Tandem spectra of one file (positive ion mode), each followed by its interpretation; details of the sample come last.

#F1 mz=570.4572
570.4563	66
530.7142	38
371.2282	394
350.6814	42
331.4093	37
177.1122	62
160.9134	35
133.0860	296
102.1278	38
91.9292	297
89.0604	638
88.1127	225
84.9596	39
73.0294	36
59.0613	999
Ion formula probably C29H64NO9+. This spectrum alone may not be enough to confirm it. (p = 0.66). RT 457 s.
Fragment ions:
  570.4563: precursor
  371.2282: C16H35O9+
  177.1122: C8H17O4+
  133.0860: C6H13O3+
  89.0604: C4H9O2+

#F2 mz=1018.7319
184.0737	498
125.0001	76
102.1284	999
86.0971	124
By mass alone: 102.1284 C6H16N+, 86.0971 C5H12N+. No confident formula. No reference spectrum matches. RT 457 s.

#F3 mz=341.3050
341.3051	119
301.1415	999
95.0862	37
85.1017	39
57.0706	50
Ion formula C21H41O3+; adduct and structure open. Possibly formed in the source. Some main peaks are unassigned, so the spectrum may be mixed. RT 460 s.

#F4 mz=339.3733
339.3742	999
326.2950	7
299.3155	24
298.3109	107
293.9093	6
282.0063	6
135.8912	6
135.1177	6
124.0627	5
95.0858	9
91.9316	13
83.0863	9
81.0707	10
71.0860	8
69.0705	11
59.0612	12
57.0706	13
By mass alone: 135.1177 C10H15+, 95.0858 C7H11+, 83.0863 C6H11+, 81.0707 C6H9+, 71.0860 C5H11+, 69.0705 C5H9+, 59.0612 C2H7N2+, 57.0706 C4H9+. No confident formula. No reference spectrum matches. RT 461 s.

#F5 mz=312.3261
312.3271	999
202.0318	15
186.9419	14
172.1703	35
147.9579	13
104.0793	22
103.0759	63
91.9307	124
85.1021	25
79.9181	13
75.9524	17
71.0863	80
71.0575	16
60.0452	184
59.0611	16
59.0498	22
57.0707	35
Ion formula probably C20H42NO+. This scan alone may not settle the call. (p = 0.74). RT 461 s.
Fragment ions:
  312.3271: precursor
  172.1703: C10H22NO+
  85.1021: C6H13+
  71.0863: C5H11+
  60.0452: C2H6NO+
  59.0498: C3H7O+
  57.0707: C4H9+

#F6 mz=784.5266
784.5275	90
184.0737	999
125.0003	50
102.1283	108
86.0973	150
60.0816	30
By mass alone: 102.1283 C6H16N+, 86.0973 C5H12N+. No confident formula. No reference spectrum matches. RT 462 s.

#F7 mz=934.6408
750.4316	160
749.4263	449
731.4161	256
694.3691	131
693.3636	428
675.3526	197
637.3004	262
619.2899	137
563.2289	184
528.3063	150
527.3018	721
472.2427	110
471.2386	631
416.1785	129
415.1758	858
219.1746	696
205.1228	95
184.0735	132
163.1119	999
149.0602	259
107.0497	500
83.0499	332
[M+NH4]+ of C56H84O10, probably CC(C)(C)c1cc(CCC(=O)OCC(CO)(COC(=O)CCc2cc(C(C)(C)C)c(O)c(C(C)(C)C)c2)COC(=O)CCc2cc(C(C)(C)C)c(O)c(C(C)(C)C)c2)cc(C(C)(C)C)c1O. (p = 0.75). RT 462 s.
Fragment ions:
  749.4263: C44H61O10+
  693.3636: C40H53O10+
  637.3004: C36H45O10+
  527.3018: C31H43O7+
  415.1758: C23H27O7+
  219.1746: C15H23O+ (*Cc1cc(C(C)(C)C)c(O)c(C(C)(C)C)c1)
  205.1228: C13H17O2+
  163.1119: C11H15O+
  149.0602: C9H9O2+
  107.0497: C7H7O+ hydroxybenzyl
  83.0499: C5H7O+
Chance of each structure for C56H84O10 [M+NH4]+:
  0.75 CC(C)(C)c1cc(CCC(=O)OCC(CO)(COC(=O)CCc2cc(C(C)(C)C)c(O)c(C(C)(C)C)c2)COC(=O)CCc2cc(C(C)(C)C)c(O)c(C(C)(C)C)c2)cc(C(C)(C)C)c1O
  0.25 none of these

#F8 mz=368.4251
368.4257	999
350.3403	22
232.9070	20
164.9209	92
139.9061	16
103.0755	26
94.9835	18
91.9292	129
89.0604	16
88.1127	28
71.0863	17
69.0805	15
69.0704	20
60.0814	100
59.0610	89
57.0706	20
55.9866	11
Likely formula C25H54N ([M]+, ion C25H54N+). RT 463 s.

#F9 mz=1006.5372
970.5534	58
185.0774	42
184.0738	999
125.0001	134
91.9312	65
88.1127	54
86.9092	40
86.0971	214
By mass alone: 88.1127 C5H14N+, 86.0971 C5H12N+. No confident formula. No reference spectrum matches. RT 464 s.

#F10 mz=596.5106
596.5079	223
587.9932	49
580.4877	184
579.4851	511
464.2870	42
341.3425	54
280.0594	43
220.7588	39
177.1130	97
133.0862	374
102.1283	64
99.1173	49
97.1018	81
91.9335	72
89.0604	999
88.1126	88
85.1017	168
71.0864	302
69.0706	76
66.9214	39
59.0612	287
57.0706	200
[M+NH4]+ of C32H66O8; a weak lead is CCCCCCCCCCCCCCCCCCOCCOCCOCCOCCOCCOCCOCCO or something close to it. Likely class: Organooxygen compounds. (p = 0.59). RT 464 s.
Fragment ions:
  596.5079: precursor
  579.4851: C32H67O8+ (NH3 lost)
  99.1173: C7H15+
  97.1018: C7H13+
  85.1017: C6H13+
  71.0864: C5H11+
  69.0706: C5H9+
  57.0706: C4H9+
Chance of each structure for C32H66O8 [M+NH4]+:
  0.59 CCCCCCCCCCCCCCCCCCOCCOCCOCCOCCOCCOCCOCCO
  0.41 none of these

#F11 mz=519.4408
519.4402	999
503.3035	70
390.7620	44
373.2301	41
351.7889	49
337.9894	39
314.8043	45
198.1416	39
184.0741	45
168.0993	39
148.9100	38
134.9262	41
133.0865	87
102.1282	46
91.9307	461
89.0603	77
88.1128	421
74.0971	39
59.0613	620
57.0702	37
Ion formula probably C31H60NaO4+. This ion alone may not settle the call. Some main peaks are unassigned, so the spectrum may be mixed. RT 465 s.

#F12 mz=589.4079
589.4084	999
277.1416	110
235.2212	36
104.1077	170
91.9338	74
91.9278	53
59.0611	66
Ion formula probably C33H58NaO7+. This ion alone may not settle the call. RT 467 s.

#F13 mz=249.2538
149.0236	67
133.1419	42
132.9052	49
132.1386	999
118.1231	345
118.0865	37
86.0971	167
By mass alone: 132.1386 C7H18NO+, 118.1231 C6H16NO+. No confident formula. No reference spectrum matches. RT 468 s.

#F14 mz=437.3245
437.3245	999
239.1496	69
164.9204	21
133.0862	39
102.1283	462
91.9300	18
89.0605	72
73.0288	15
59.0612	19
By mass alone: 102.1283 C6H16N+, 89.0605 C4H9O2+. Often a marker: 89.0605 (polyethylene glycol unit); isomers are possible. No confident formula. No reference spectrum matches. RT 470 s.

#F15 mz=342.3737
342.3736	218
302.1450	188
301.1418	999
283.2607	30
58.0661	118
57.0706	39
Ion formula probably C22H48NO+. This spectrum alone may not be enough to confirm it. Some main peaks are unassigned, so the spectrum may be mixed. RT 470 s.

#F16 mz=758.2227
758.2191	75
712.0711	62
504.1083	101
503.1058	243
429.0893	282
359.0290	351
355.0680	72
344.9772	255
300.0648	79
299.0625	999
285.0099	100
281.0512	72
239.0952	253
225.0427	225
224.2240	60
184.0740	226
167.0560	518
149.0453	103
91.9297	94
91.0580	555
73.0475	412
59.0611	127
Reads as siloxane background ion. (p = 0.95). RT 472 s.

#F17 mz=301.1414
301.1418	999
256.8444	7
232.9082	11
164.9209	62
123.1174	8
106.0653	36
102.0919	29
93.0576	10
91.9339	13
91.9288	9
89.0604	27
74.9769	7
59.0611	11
By mass alone: 123.1174 C9H15+, 89.0604 C4H9O2+, 59.0611 C2H7N2+. Often a marker: 89.0604 (polyethylene glycol unit); isomers are possible. No confident formula. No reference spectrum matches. RT 473 s.

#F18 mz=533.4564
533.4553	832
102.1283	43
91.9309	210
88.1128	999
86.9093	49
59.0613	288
Ion formula C32H62NaO4+; adduct and structure open. This ion alone may not settle the call. Some main peaks are unassigned, so the spectrum may be mixed. RT 473 s.

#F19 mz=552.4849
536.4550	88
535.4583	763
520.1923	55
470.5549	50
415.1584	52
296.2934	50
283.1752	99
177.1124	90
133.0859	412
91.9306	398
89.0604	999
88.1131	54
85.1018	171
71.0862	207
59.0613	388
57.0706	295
[M+NH4]+ of C30H62O7; a weak lead is CCCCCCCCCCCCCCCCCCOCCOCCOCCOCCOCCOCCO or something close to it. Likely class: Organooxygen compounds. (p = 0.65). RT 476 s.
Fragment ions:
  536.4550: C29H62NO7+ (CH4 lost)
  535.4583: C30H63O7+ (NH3 lost)
  283.1752: C12H27O7+
  85.1018: C6H13+
  71.0862: C5H11+
  57.0706: C4H9+
Chance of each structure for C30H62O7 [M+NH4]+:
  0.65 CCCCCCCCCCCCCCCCCCOCCOCCOCCOCCOCCOCCO
  0.35 none of these

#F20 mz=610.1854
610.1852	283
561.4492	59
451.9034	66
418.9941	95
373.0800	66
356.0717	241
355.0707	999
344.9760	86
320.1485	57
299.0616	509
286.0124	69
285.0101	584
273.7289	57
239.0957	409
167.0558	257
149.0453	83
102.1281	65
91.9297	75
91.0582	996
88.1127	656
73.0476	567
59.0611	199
Reads as siloxane background ion. (p = 0.95). RT 479 s.

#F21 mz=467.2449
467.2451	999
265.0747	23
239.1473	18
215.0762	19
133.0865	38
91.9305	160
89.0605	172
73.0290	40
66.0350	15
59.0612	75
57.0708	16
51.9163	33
By mass alone: 89.0605 C4H9O2+, 73.0290 C3H5O2+, 66.0350 C4H4N+, 59.0612 C2H7N2+, 57.0708 C4H9+. Often a marker: 89.0605 (polyethylene glycol unit); isomers are possible. No confident formula. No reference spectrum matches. RT 481 s.

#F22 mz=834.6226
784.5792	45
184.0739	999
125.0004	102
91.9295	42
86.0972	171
A weak lead: PC 37:1;O2, C45H88NO10P, [M+H]+. (p = 0.50). RT 481 s.
Fragment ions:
  184.0739: C5H15NO4P+
  125.0004: C2H6O4P+
  86.0972: C5H12N+

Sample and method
Species: Homo sapiens
Mass spectrometer: Q-Exactive
Preparation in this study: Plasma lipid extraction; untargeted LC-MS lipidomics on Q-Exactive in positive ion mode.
Method: positive mode LC-MS, Q-Exactive
Material: plasma
Clinical group: normal control
Dataset: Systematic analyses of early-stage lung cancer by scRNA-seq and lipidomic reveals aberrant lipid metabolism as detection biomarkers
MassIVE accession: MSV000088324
